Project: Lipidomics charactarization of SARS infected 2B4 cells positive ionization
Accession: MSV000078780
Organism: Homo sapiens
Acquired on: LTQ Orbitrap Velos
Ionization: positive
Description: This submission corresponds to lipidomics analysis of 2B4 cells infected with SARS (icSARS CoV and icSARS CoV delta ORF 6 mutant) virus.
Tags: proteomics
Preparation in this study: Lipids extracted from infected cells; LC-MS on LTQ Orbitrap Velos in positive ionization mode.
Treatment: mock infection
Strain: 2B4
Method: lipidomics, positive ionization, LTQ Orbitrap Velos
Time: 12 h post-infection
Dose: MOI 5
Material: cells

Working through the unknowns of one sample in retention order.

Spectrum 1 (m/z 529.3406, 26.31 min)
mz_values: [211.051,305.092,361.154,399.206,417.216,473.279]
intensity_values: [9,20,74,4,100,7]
ann: ["C10H12O3P+","C16H18O4P+","C20H26O4P+","C24H32O3P+","C24H34O4P+","C28H42O4P+"]
Annotation: Best ion formula, uncertain: C32H50O4P+.

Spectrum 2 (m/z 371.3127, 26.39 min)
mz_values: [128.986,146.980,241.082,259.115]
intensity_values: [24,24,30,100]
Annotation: The ion is C22H43O4+. This scan alone may not settle the call. Some main peaks are unassigned, so the spectrum may be mixed.

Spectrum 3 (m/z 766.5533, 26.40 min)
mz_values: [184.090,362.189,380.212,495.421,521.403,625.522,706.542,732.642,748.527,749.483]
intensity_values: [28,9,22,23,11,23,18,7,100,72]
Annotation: Best ion formula, uncertain: C40H81NO10P+. This scan alone may not settle the call.

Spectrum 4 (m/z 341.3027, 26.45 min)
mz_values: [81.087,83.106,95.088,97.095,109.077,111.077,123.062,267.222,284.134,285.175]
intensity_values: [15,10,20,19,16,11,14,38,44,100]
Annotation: Best ion formula, uncertain: C21H41O3+. This scan alone may not settle the call. Some main peaks are unassigned, so the spectrum may be mixed.

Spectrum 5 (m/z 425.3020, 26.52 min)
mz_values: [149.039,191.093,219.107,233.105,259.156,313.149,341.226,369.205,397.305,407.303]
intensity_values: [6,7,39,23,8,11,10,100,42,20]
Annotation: Best ion formula, uncertain: C28H41O3+. This scan alone may not settle the call. Some main peaks are unassigned, so the spectrum may be mixed.

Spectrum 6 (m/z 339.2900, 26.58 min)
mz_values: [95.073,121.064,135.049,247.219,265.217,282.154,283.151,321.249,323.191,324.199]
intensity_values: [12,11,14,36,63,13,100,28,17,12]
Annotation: Best ion formula, uncertain: C21H39O3+. This scan alone may not settle the call. Some main peaks are unassigned, so the spectrum may be mixed.

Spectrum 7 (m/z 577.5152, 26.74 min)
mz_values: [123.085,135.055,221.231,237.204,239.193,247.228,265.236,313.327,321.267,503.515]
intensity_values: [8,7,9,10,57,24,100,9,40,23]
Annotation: The ion is C37H69O4+. This scan alone may not settle the call.

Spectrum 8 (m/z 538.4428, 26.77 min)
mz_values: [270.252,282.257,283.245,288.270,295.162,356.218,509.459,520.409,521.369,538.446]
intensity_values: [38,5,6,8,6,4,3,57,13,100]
ann: [null,null,null,"C20H34N+",null,null,null,null,null,"C32H60NO5+ (precursor)"]
Annotation: Best ion formula, uncertain: C32H60NO5+. This scan alone may not settle the call.

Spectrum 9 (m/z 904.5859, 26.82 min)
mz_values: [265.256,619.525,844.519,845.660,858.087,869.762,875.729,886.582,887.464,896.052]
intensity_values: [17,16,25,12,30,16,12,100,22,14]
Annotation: Best ion formula, uncertain: C47H87NO13P+. This scan alone may not settle the call.

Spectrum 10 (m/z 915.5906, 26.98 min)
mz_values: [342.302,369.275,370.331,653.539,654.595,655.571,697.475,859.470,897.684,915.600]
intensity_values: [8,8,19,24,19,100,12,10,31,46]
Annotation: Tentatively the lipid PI 40:4 (C49H87O13P, [M+H]+).

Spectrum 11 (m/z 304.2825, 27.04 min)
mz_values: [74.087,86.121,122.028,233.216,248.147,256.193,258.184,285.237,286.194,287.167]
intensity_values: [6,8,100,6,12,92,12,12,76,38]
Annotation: The ion is C17H38NO3+. This scan alone may not settle the call. Some main peaks are unassigned, so the spectrum may be mixed.

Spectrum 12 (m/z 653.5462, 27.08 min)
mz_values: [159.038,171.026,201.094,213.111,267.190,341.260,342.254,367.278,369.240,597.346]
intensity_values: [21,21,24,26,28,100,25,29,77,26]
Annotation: Best ion formula, uncertain: C43H73O4+. This scan alone may not settle the call. Some main peaks are unassigned, so the spectrum may be mixed.

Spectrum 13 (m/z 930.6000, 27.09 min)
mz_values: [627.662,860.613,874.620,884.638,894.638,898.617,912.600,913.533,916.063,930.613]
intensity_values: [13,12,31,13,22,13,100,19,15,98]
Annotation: Best ion formula, uncertain: C49H89NO13P+. This scan alone may not settle the call.

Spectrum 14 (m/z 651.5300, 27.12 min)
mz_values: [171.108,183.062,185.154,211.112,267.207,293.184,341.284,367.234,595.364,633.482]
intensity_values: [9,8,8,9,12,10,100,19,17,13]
ann: [null,null,"C11H21O2+","C15H15O+","C20H27+",null,"C24H37O+",null,null,null]
Annotation: C43H71O4+; most likely C43H72O5 as [M+H-H2O]+. No structure assigned. Class: Glycerolipids. This scan alone may not settle the call.

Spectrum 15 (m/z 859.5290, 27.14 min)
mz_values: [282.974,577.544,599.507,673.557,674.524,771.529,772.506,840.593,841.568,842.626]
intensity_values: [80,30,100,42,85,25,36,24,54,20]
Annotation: Best ion formula, uncertain: C45H80O13P+.

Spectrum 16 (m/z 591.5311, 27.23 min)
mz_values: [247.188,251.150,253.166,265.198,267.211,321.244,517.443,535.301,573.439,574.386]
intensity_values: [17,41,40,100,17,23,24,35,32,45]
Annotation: Best ion formula, uncertain: C38H71O4+. This scan alone may not settle the call.

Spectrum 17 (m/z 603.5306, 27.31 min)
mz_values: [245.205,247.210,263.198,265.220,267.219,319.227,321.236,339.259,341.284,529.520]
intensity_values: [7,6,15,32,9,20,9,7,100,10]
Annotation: Best ion formula, uncertain: C39H71O4+. This scan alone may not settle the call.

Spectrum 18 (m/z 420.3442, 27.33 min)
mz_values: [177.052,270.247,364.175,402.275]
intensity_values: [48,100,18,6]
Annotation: Best ion formula, uncertain: C26H46NO3+. This scan alone may not settle the call. Some main peaks are unassigned, so the spectrum may be mixed.

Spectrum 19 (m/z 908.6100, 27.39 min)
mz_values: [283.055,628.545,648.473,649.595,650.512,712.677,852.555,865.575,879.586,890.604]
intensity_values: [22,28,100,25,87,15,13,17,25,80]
ann: [null,null,null,null,null,null,"C43H83NO13P+","C45H86O13P+","C46H88O13P+","C47H89NO12P+"]
Annotation: Best ion formula, uncertain: C47H91NO13P+. This ion alone may not settle the call.

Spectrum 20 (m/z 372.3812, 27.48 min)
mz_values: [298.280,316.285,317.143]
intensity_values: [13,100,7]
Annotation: Best ion formula, uncertain: C23H50NO2+. This scan alone may not settle the call. Some main peaks are unassigned, so the spectrum may be mixed.

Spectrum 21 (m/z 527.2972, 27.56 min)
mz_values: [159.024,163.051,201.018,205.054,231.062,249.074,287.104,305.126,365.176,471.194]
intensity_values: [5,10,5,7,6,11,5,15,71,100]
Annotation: Best ion formula, uncertain: C31H43O7+. This scan alone may not settle the call. Some main peaks are unassigned, so the spectrum may be mixed.

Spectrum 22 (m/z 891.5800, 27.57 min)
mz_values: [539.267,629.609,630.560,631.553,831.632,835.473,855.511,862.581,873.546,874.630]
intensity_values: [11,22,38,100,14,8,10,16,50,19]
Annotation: Tentatively the lipid PI 38:2 (C47H87O13P, [M+H]+). This ion alone may not settle the call.

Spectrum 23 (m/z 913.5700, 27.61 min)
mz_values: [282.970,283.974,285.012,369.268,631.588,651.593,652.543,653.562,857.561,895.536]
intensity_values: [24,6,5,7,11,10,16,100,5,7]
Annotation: Probably PI 38:2, C47H87O13P, as [M+Na]+. This scan alone may not settle the call.

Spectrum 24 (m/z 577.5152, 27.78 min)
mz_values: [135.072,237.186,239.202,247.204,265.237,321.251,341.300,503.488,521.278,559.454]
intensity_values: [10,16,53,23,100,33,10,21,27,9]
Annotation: Best ion formula, uncertain: C37H69O4+. This scan alone may not settle the call.

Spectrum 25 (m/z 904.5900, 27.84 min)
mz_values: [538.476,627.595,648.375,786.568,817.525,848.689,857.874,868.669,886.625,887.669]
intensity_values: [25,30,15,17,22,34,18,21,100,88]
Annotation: Best ion formula, uncertain: C47H87NO13P+. This scan alone may not settle the call. Some main peaks are unassigned, so the spectrum may be mixed.

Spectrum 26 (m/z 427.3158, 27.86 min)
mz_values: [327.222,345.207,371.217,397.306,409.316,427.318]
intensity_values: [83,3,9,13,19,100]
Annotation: Neutral losses: CH2O to 397.306. Formula candidates: C23H43N2O5+ 0.24. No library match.

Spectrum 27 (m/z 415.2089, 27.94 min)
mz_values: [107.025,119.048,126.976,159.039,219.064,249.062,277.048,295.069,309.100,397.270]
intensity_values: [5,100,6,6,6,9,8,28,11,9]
ann: [null,"C8H7O+",null,null,"C12H11O4+",null,null,null,null,null]
Annotation: C24H31O6+; most likely C24H30O6 as [M+H]+. No structure assigned. This scan alone may not settle the call.
Possible structures for C24H30O6 [M+H]+ (probability): Dimethyldibenzylidene sorbitol, Cc1ccc(C2OC3COC(c4ccc(C)c(C)c4)OC3C(C(O)CO)O2)cc1C, p=0.07; Cc1ccc(C2OC3COC(c4ccc(C)cc4C)OC3C(C(O)CO)O2)c(C)c1, p=0.03; something else, p=0.90

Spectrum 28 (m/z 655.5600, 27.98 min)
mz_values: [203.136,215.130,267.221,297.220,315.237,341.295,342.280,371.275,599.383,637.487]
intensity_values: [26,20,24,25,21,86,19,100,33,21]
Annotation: Best ion formula, uncertain: C43H75O4+. This scan alone may not settle the call. Some main peaks are unassigned, so the spectrum may be mixed.

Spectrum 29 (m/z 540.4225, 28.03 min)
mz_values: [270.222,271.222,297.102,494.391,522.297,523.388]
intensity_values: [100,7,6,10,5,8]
ann: ["C19H28N+",null,null,null,null,null]
Annotation: Best ion formula, uncertain: C31H58NO6+. This scan alone may not settle the call.

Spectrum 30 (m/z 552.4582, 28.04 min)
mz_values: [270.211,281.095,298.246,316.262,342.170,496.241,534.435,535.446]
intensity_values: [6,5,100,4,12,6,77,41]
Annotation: Best ion formula, uncertain: C33H62NO5+. This scan alone may not settle the call.

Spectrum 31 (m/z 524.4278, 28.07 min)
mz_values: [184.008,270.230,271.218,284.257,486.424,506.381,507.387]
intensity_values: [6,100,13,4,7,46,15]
ann: [null,null,null,"C17H34NO2+",null,null,null]
Annotation: Best ion formula, uncertain: C31H58NO5+. This scan alone may not settle the call.

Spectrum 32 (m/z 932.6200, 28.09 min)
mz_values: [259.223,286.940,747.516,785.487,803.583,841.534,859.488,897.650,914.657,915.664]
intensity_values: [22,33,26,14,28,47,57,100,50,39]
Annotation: Best ion formula, uncertain: C49H91NO13P+. This scan alone may not settle the call.

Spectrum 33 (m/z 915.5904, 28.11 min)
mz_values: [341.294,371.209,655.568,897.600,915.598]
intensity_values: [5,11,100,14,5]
ann: [null,null,"C43H75O4+",null,"C49H88O13P+ (precursor)"]
Annotation: Probably PI 40:4, C49H87O13P, as [M+H]+.

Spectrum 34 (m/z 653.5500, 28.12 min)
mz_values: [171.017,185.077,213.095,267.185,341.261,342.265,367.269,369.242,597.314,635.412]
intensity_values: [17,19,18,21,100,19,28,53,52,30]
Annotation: Best ion formula, uncertain: C43H73O4+. This scan alone may not settle the call. Some main peaks are unassigned, so the spectrum may be mixed.
